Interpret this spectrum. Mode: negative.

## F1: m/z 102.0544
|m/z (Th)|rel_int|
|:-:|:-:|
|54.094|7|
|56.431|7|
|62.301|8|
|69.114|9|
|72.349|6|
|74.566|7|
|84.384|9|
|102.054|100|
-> The ion is C4H8NO2-. May be an in-source fragment. Retention time: 8.9 min. CE 30.

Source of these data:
Acquired on: Thermo Q Exactive Plus Orbitrap
Preparation in this study: 20 uL jejunum supernatant, biphasic liquid-liquid extraction; HILIC and CSH LC-MS/MS in positive and negative modes on Q Exactive Plus; MS-DIAL processing.
Run type: pooled QC
Method: HILIC, negative mode
This injection: material: Jejunum
Study: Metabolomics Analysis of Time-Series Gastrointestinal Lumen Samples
